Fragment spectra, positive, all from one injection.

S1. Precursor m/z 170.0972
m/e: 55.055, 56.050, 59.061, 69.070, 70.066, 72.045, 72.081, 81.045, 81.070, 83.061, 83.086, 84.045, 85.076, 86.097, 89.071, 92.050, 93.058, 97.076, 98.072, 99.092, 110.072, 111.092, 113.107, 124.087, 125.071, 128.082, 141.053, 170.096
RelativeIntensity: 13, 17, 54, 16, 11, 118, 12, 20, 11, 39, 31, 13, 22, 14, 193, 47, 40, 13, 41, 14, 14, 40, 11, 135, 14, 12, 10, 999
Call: Ion formula probably C12H12N+. Elutes at 682 s.

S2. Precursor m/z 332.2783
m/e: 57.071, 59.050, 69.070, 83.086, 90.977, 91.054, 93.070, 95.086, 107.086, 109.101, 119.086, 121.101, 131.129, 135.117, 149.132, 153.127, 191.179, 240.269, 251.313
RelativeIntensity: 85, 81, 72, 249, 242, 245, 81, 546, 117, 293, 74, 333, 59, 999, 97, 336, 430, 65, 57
label: C4H9+, C3H7O+, C5H9+, C6H11+, -, C7H7+, C7H9+, C7H11+, C8H11+, C8H13+, C9H11+, C9H13+, -, C10H15+ (loss of C8H23NO4), C11H17+ (loss of C7H21NO4), C10H17O+ (loss of C8H21NO3), -, C16H34N+ (loss of C2H4O4), -
Call: C18H38NO4+; most likely C18H34O4 as [M+NH4]+. No structure assigned. Estimated probability 0.87. Elutes at 684 s.
Chance of each structure for C18H34O4 [M+NH4]+: CC(C)CC(C)(C#CC(C)(CC(C)C)OCCO)OCCO: 0.18 | none of these: 0.82

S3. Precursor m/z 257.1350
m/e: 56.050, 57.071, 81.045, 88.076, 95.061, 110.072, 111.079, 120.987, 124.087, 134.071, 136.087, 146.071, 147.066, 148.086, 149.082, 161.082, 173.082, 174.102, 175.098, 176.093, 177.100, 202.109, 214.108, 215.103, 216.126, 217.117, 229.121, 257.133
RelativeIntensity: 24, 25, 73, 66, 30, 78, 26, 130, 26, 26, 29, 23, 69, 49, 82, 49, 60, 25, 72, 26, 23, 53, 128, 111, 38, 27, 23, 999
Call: Low-mass fragments fit 148.086 C8H10N3+, 146.071 C8H8N3+, 136.087 C7H10N3+, 124.087 C6H10N3+, 110.072 C5H8N3+, 88.076 C4H10NO+, 57.071 C4H9+, 56.050 C3H6N+. Possible markers: 110.072 (histidine immonium). No formula scored well. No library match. Elutes at 685 s.

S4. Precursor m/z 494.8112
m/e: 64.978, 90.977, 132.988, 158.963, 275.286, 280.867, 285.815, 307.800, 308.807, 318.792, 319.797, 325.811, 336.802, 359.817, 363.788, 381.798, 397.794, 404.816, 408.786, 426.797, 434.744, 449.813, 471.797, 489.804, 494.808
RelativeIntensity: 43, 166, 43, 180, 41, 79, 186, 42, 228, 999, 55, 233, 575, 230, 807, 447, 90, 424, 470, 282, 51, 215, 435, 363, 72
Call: Reads as inorganic or metal-containing ion. Estimated probability 0.80. Elutes at 686 s.

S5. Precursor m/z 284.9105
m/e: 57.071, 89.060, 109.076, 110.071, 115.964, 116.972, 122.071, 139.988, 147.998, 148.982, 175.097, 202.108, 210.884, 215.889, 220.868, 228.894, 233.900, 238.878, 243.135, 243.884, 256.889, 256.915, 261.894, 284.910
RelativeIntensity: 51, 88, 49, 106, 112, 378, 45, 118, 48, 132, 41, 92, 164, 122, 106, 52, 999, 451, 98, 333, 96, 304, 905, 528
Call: Reads as inorganic or metal-containing ion. Estimated probability 0.80. Elutes at 687 s.

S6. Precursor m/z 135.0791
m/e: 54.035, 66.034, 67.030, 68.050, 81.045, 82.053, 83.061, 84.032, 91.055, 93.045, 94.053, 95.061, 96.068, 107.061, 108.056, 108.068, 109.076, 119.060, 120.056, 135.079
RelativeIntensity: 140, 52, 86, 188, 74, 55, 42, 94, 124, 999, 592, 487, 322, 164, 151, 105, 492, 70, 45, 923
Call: Neutral losses: HCN to 108.068. Low-mass fragments fit 119.060 C7H7N2+, 107.061 C6H7N2+, 95.061 C5H7N2+, 93.045 C5H5N2+, 91.055 C7H7+, 81.045 C4H5N2+, 68.050 C4H6N+, 67.030 C3H3N2+, 66.034 C4H4N+. No formula scored well. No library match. Elutes at 688 s.

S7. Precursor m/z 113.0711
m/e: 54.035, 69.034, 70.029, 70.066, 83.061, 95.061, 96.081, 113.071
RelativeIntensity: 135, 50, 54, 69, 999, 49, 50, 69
label: C3H4N+ (loss of C2H5NO), C4H5O+ (loss of CH4N2), C3H4NO+ (loss of C2H5N), C4H8N+ (loss of HNCO), C4H7N2+ (loss of CH2O), C5H7N2+ (loss of H2O), -, precursor
Call: C5H9N2O+; most likely C5H8N2O as [M+H]+. No structure assigned. Estimated probability 0.86. Elutes at 690 s.

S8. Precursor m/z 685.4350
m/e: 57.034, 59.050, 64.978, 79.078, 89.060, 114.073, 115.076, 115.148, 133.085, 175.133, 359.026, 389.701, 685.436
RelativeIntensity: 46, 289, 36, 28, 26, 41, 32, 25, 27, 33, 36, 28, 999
label: C3H5O+, C3H7O+, -, -, -, -, -, C8H19+, -, -, -, -, precursor
Call: [M+Na]+ of C42H63O4P, probably Tris(2,4-di-tert-butylphenyl)phosphate, CC(C)(C)c1ccc(OP(=O)(Oc2ccc(C(C)(C)C)cc2C(C)(C)C)Oc2ccc(C(C)(C)C)cc2C(C)(C)C)c(C(C)(C)C)c1. Class: Organic phosphoric acids and derivatives. Another ion of the same compound would help confirm this. Estimated probability 0.76. Elutes at 693 s.

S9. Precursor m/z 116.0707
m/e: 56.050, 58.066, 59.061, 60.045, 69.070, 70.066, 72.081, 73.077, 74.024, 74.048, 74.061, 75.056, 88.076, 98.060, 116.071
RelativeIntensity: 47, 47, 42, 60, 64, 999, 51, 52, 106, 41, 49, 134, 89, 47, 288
label: C3H6N+ (loss of C2H4O2), C3H8N+ (loss of C2H2O2), -, C2H6NO+ (loss of C3H4O), -, C4H8N+ (loss of CH2O2), C4H10N+ (loss of CO2), -, C2H4NO2+ (loss of C3H6), -, C3H8NO+ (loss of C2H2O), -, C4H10NO+ (loss of CO), C5H8NO+ (loss of H2O), precursor
Call: Tentatively Proline, O=C(O)C1CCCN1 (C5H9NO2, [M+H]+). Estimated probability 0.64. Elutes at 695 s.
Chance of each structure for C5H9NO2 [M+H]+: Proline, O=C(O)C1CCCN1: 0.64 | 2-(prop-1-enylamino)acetic acid, CC=CNCC(=O)O: 0.05 | none of these: 0.31

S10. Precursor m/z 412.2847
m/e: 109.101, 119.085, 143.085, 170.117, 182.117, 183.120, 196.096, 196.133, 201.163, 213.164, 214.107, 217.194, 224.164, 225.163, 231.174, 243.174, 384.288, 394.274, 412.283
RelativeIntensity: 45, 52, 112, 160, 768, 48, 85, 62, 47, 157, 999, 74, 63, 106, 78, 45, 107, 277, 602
label: C8H13+, C9H11+, C11H11+, C9H16NO2+, C10H16NO2+, -, C10H14NO3+, C11H18NO2+, -, C16H21+ (loss of C10H17NO3), -, -, C13H22NO2+ (loss of C13H16O), C17H21+ (loss of C9H17NO3), C16H23O+ (loss of C10H15NO2), C17H23O+ (loss of C9H15NO2), -, C26H36NO2+ (loss of H2O), precursor
Call: The ion is C26H38NO3+. Class: Prenol lipids. Estimated probability 0.99. Elutes at 695 s.

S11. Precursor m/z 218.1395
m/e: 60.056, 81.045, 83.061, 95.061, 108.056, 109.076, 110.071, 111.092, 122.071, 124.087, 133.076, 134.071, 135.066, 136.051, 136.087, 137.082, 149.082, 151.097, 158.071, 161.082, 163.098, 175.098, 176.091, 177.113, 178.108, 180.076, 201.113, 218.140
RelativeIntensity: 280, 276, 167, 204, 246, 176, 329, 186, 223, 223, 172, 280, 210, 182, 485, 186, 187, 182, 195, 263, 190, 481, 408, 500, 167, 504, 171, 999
label: -, C4H5N2+ (loss of C7H11N3), C4H7N2+ (loss of C7H9N3), C5H7N2+ (loss of C6H9N3), C5H6N3+ (loss of C6H10N2), C6H9N2+ (loss of C5H7N3), C5H8N3+ (loss of C6H8N2), C6H11N2+ (loss of C5H5N3), C6H8N3+ (loss of C5H8N2), C6H10N3+ (loss of C5H6N2), C8H9N2+ (loss of C3H7N3), C7H8N3+ (loss of C4H8N2), C6H7N4+ (loss of C5H9N), -, C7H10N3+ (loss of C4H6N2), C6H9N4+ (loss of C5H7N), C7H9N4+ (loss of C4H7N), C7H11N4+ (loss of C4H5N), C9H8N3+ (loss of C2H8N2), C8H9N4+ (loss of C3H7N), C8H11N4+ (loss of C3H5N), C9H11N4+ (loss of C2H5N), -, -, C8H12N5+ (loss of C3H4), -, C11H13N4+ (loss of NH3), precursor
Call: Ion formula probably C11H16N5+. A better scan would help confirm this. Estimated probability 0.79. Elutes at 698 s.

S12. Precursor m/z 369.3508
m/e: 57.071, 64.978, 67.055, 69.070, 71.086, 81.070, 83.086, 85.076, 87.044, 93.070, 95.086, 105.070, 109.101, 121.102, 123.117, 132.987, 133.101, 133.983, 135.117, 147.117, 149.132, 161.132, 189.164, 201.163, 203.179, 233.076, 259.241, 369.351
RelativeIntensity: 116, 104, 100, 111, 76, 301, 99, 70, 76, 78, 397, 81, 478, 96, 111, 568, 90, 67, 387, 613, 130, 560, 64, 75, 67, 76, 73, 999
label: C4H9+, -, C5H7+, C5H9+, C5H11+, C6H9+, C6H11+, -, -, C7H9+, C7H11+, C8H9+, C8H13+, C9H13+, C9H15+, -, C10H13+, -, C10H15+, C11H15+, C11H17+, C12H17+, C14H21+ (loss of C13H24), -, -, -, -, precursor
Call: [M+H-2H2O]+ of C27H48O2; a weak lead is 5-beta-cholestan-3-beta,6-beta-diol, CC(C)CCCC(C)C1CCC2C3CC(O)C4CC(O)CCC4(C)C3CCC12C or something close to it. Estimated probability 0.66. Elutes at 699 s.

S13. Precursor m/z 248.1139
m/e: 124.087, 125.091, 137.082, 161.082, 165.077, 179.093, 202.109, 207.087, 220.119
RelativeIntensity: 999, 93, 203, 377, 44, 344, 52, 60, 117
label: C6H10N3+ (loss of C5H4N2O2), -, C6H9N4+ (loss of C5H5NO2), C8H9N4+ (loss of C3H5NO2), C7H9N4O+ (loss of C4H5NO), C8H11N4O+ (loss of C3H3NO), C10H12N5+ (loss of CH2O2), C9H11N4O2+ (loss of C2H3N), C10H14N5O+ (loss of CO)
Call: Ion formula probably C11H14N5O2+. Estimated probability 0.61. Elutes at 699 s.

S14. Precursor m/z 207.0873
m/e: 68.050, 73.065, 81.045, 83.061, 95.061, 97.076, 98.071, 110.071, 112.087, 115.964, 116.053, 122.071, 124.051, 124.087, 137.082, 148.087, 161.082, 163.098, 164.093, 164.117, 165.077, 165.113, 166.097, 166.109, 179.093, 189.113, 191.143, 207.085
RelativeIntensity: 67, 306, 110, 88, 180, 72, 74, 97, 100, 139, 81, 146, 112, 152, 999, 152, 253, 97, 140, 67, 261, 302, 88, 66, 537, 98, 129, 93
label: C4H6N+ (loss of C5H5N3O2), -, C4H5N2+ (loss of C5H6N2O2), C4H7N2+ (loss of C5H4N2O2), C5H7N2+ (loss of C4H4N2O2), C5H9N2+ (loss of C4H2N2O2), C4H8N3+ (loss of C5H3NO2), C5H8N3+ (loss of C4H3NO2), -, -, -, C6H8N3+ (loss of C3H3NO2), C5H6N3O+ (loss of C4H5NO), C6H10N3+ (loss of C3HNO2), C6H9N4+ (loss of C3H2O2), C8H10N3+ (loss of CHNO2), C8H9N4+ (loss of CH2O2), C8H11N4+ (loss of CO2), -, -, C7H9N4O+ (loss of C2H2O), -, -, -, C8H11N4O+ (loss of CO), -, -, -
Call: Ion formula probably C9H11N4O2+. Estimated probability 0.59. Elutes at 700 s.

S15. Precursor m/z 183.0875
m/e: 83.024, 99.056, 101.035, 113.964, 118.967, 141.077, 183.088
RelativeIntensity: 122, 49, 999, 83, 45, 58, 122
label: C3H3N2O+ (loss of C4H8N2O), C4H7N2O+ (loss of C3H4N2O), C3H5N2O2+ (loss of C4H6N2), -, -, C5H9N4O+ (loss of C2H2O), precursor
Call: Ion formula probably C7H11N4O2+. Estimated probability 0.56. Elutes at 700 s.

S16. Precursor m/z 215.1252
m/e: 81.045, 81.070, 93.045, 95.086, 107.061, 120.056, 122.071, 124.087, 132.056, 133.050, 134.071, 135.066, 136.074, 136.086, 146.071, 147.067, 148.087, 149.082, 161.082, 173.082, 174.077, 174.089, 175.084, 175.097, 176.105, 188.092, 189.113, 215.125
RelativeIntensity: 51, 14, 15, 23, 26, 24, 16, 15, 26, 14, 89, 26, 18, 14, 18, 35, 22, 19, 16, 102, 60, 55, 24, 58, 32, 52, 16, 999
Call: Low-mass fragments fit 148.087 C8H10N3+, 134.071 C7H8N3+, 124.087 C6H10N3+, 122.071 C6H8N3+, 120.056 C6H6N3+, 107.061 C6H7N2+, 93.045 C5H5N2+, 81.045 C4H5N2+. No formula scored well. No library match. Elutes at 702 s.

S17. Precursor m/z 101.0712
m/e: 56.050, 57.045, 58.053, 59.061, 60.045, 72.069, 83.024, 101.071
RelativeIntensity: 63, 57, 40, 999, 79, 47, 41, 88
label: C3H6N+ (loss of CH3NO), C2H5N2+ (loss of C2H4O), -, C2H7N2+ (loss of C2H2O), C2H6NO+ (loss of C2H3N), -, -, precursor
Call: C4H9N2O+; most likely C4H8N2O as [M+H]+. No structure assigned. Estimated probability 0.80. Elutes at 704 s.

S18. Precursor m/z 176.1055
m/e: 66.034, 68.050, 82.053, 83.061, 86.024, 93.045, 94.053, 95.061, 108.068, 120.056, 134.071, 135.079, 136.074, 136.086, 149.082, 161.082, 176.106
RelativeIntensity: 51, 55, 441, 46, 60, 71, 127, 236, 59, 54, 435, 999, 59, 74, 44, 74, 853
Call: Low-mass fragments fit 134.071 C7H8N3+, 120.056 C6H6N3+, 68.050 C4H6N+, 66.034 C4H4N+. No formula scored well. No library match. Elutes at 705 s.

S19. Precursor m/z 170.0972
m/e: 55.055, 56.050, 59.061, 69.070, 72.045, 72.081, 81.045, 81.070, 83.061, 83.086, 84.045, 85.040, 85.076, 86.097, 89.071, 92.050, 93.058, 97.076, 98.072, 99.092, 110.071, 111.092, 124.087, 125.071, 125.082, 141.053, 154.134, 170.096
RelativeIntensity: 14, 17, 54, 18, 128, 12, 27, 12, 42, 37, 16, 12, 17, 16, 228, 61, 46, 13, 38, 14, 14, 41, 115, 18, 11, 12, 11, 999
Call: Ion formula probably C12H12N+. Elutes at 705 s.

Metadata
MS platform: Q Exactive
Run type: standard
Method: C18 positive ESI Q Exactive Plus
Title: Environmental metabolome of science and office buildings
